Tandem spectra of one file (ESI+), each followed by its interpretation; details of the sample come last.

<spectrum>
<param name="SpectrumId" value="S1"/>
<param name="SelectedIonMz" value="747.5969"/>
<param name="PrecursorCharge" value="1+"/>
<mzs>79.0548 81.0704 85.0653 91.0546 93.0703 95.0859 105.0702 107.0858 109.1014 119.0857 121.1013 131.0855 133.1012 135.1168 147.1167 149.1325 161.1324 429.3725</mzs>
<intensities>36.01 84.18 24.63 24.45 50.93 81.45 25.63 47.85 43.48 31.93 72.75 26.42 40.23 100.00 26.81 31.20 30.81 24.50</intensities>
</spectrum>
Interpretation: By mass alone: 135.1168 C10H15+, 133.1012 C10H13+, 121.1013 C9H13+, 109.1014 C8H13+, 107.0858 C8H11+, 95.0859 C7H11+, 93.0703 C7H9+, 81.0704 C6H9+. Tentative formulas, best first: C42H83O10+ 0.87. If right, neutral C42H82O10, [M+H]+. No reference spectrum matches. tR 623 s.

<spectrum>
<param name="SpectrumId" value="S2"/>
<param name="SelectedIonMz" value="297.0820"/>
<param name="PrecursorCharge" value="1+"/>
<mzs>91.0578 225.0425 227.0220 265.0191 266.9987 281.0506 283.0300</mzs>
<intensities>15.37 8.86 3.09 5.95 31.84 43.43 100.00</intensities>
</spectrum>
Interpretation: Probably not a sample metabolite as such: iron adduct ion, FeC10H25O4S+. Confidence 0.68. tR 626 s.

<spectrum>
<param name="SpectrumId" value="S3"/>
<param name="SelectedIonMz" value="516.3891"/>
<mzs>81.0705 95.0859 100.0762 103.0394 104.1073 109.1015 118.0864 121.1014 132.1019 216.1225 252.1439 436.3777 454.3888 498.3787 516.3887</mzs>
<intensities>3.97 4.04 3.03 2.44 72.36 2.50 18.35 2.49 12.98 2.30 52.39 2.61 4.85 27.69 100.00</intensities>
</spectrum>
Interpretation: Losses from the precursor: H2O to 498.3787. [M+H]+ of C28H53NO7; probably LDGCC 18:1, CCCCCCCCC=CCCCCCCCC(=O)OCC(O)COC(OCC[N+](C)(C)C)C(=O)[O-] or a near isomer. Confidence 0.77. tR 633 s.
Chance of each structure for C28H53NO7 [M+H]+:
LDGCC 18:1, CCCCCCCCC=CCCCCCCCC(=O)OCC(O)COC(OCC[N+](C)(C)C)C(=O)[O-], p=40%
not listed, p=60%

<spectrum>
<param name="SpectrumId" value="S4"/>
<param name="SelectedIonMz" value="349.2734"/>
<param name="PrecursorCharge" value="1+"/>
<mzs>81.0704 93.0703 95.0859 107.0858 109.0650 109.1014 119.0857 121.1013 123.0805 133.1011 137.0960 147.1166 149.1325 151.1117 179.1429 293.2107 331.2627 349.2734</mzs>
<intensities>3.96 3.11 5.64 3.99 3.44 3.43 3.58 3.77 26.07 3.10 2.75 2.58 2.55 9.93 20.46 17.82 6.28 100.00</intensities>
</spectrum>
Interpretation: Losses from the precursor: H2O to 331.2627, C4H8 to 293.2107. [M+H]+ of C22H36O3; a weak lead is CCCC=Cc1oc(CCCCCCCCCCC(=O)O)c(C)c1C or something close to it. Confidence 0.57. tR 638 s.
Chance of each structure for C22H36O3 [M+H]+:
CCCC=Cc1oc(CCCCCCCCCCC(=O)O)c(C)c1C, p=57%
20-(oxiren-2-yl)icosa-17,19-dienoic acid, O=C(O)CCCCCCCCCCCCCCCC=CC=CC1=CO1, p=3%
CCCCCC=CCC=CC=C(O)C1CC1CCCCCCC(=O)O, p=3%
not listed, p=37%

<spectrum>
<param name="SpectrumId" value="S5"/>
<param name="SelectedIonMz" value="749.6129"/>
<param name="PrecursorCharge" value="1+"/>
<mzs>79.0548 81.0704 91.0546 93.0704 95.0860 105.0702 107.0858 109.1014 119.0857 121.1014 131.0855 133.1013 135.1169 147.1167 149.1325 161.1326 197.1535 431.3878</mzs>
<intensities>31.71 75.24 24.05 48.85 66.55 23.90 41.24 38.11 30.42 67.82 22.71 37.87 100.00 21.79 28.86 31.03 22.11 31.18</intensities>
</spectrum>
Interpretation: By mass alone: 135.1169 C10H15+, 133.1013 C10H13+, 121.1014 C9H13+, 109.1014 C8H13+, 107.0858 C8H11+, 95.0860 C7H11+, 93.0704 C7H9+, 81.0704 C6H9+. Tentative formulas, best first: C42H85O10+ 0.71. If right, neutral C42H84O10, [M+H]+. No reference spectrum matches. tR 641 s.

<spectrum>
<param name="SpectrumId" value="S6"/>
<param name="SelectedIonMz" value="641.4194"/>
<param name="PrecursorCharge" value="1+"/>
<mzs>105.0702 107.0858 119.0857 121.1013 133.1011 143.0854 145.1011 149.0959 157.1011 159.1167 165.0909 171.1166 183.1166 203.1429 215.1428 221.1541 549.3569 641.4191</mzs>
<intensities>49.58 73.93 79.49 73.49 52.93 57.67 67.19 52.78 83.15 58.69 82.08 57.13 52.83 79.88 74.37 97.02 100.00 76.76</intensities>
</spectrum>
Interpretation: Ion formula C42H57O5+; adduct and structure open. Confidence 0.95. tR 647 s.
Chance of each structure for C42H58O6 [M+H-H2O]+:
Fucoxanthin, CC(=O)OC1CC(C)(C)C(=C=CC(C)=CC=CC(C)=CC=CC=C(C)C=CC=C(C)C(=O)CC23OC2(C)CC(O)CC3(C)C)C(C)(O)C1, p=23%
not listed, p=77%

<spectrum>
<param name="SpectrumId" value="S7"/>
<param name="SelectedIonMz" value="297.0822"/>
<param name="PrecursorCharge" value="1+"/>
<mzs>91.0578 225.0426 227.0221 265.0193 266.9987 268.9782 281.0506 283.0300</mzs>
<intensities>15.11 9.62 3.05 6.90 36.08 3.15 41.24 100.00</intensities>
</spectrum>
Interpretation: Probably not a sample metabolite as such: iron adduct ion, FeC10H25O4S+. Confidence 0.68. tR 650 s.

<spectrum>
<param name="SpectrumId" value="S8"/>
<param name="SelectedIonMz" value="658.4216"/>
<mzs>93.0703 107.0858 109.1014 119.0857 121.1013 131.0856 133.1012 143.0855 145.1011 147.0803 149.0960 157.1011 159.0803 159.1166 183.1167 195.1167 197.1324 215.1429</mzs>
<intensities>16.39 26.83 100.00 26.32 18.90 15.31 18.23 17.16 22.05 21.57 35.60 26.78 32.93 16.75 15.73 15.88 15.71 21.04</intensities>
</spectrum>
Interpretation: By mass alone: 157.1011 C12H13+, 149.0960 C10H13O+, 145.1011 C11H13+, 133.1012 C10H13+, 121.1013 C9H13+, 119.0857 C9H11+, 109.1014 C8H13+, 107.0858 C8H11+. Tentative formulas, best first: C38H61NO6P+ 0.23. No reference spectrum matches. tR 657 s.

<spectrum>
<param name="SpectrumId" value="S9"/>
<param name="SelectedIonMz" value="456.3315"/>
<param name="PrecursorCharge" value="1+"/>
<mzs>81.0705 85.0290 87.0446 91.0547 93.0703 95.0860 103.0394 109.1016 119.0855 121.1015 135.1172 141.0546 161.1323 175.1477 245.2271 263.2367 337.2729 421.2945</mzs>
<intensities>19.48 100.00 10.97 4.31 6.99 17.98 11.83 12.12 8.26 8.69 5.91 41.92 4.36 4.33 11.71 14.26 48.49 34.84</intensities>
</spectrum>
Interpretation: Losses from the precursor: H2O + NH3 to 421.2945. Best ion formula, uncertain: C25H46NO6+. tR 659 s.

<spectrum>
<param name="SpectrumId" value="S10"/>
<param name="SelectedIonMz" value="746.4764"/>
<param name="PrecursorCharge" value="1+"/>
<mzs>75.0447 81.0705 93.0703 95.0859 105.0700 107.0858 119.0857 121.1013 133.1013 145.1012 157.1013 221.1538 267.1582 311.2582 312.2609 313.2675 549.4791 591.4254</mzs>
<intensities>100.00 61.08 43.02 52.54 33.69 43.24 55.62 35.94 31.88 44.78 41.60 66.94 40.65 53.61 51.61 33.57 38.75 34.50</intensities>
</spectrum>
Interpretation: By mass alone: 157.1013 C12H13+, 145.1012 C11H13+, 119.0857 C9H11+, 107.0858 C8H11+, 95.0859 C7H11+, 93.0703 C7H9+, 81.0705 C6H9+, 75.0447 C3H7O2+. Formula: undetermined. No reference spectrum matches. tR 660 s.

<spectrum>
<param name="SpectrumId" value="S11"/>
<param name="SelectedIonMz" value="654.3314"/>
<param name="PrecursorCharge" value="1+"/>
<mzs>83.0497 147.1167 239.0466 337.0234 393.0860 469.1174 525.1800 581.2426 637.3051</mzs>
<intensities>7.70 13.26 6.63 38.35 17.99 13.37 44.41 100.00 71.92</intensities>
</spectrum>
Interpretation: Losses from the precursor: NH3 to 637.3051. [M+NH4]+ of C33H50O8P2; best candidate, uncertain: CC(C)(C)c1ccc(OP2(=O)OCC3(CO2)COP(=O)(Oc2ccc(C(C)(C)C)cc2C(C)(C)C)OC3)c(C(C)(C)C)c1. Class: Organic phosphoric acids and derivatives. Confidence 0.66. tR 660 s.
Chance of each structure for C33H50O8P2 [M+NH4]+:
CC(C)(C)c1ccc(OP2(=O)OCC3(CO2)COP(=O)(Oc2ccc(C(C)(C)C)cc2C(C)(C)C)OC3)c(C(C)(C)C)c1, p=66%
not listed, p=34%

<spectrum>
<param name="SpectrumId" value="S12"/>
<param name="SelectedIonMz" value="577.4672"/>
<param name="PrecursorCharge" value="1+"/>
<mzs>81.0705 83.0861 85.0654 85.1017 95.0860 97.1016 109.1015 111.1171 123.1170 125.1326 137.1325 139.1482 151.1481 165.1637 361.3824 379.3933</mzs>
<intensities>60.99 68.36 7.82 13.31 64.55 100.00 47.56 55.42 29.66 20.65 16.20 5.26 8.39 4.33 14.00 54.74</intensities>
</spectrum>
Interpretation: [M+H]+ of C32H64O8; probably CC(O)CCCCCCCCCCCCCCCCCCCCCC(O)CCOC1OC(CO)C(O)C(O)C1O or a near isomer. Class: Fatty Acyls. Confidence 0.77. tR 662 s.
Chance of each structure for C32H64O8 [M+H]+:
CC(O)CCCCCCCCCCCCCCCCCCCCCC(O)CCOC1OC(CO)C(O)C(O)C1O, p=77%
not listed, p=23%

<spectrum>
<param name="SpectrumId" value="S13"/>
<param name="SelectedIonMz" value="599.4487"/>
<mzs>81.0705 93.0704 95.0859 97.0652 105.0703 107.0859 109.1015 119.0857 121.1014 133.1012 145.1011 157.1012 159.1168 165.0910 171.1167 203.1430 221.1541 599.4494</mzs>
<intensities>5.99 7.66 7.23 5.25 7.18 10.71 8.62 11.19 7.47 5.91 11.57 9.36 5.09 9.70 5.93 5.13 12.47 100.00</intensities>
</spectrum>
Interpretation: [M+Na]+ of C32H64O8; probably CC(O)CCCCCCCCCCCCCCCCCCCCCC(O)CCOC1OC(CO)C(O)C(O)C1O or a near isomer. Class: Fatty Acyls. This ion alone may not settle the call. Confidence 0.72. tR 662 s.

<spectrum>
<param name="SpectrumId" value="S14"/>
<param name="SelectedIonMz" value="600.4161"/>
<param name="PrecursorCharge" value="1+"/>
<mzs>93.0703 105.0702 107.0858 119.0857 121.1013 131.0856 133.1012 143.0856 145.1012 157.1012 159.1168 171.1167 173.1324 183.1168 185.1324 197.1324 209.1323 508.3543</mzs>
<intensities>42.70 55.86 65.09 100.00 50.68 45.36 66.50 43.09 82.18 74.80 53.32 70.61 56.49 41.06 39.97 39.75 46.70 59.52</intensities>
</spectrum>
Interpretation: By mass alone: 173.1324 C13H17+, 171.1167 C13H15+, 157.1012 C12H13+, 145.1012 C11H13+, 133.1012 C10H13+, 119.0857 C9H11+, 107.0858 C8H11+, 105.0702 C8H9+. Tentative formulas, best first: C36H59NO4P+ 0.11. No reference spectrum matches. tR 666 s.

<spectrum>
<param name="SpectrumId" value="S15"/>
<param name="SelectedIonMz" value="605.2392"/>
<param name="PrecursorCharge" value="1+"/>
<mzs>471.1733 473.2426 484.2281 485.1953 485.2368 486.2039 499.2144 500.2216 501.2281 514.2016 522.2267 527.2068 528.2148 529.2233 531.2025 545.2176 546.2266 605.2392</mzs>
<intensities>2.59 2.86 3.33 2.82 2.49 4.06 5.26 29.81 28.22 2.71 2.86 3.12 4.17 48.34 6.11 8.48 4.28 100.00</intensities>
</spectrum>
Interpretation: [M+H]+ of C35H32N4O6; best candidate, uncertain: C=Cc1c(C)c2cc3nc(c4c5[nH]c(cc6nc(cc1[nH]2)C(C)=C6CC)c(C)c5C(=O)C4(O)C(=O)OC)C(C=CC(=O)O)=C3C. Class: Tetrapyrroles and derivatives. Confidence 0.55. tR 667 s.
Chance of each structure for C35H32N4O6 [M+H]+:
C=Cc1c(C)c2cc3nc(c4c5[nH]c(cc6nc(cc1[nH]2)C(C)=C6CC)c(C)c5C(=O)C4(O)C(=O)OC)C(C=CC(=O)O)=C3C, p=55%
not listed, p=45%

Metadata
Source given for the study: environmental samples
Mass spectrometer: Q Exactive
Preparation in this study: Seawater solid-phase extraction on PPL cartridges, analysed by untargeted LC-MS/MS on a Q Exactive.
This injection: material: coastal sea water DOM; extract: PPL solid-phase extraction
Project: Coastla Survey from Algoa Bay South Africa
Keywords: DOM, South Africa, Algoa Bay, Environmental Metabolomics, NTS
Repository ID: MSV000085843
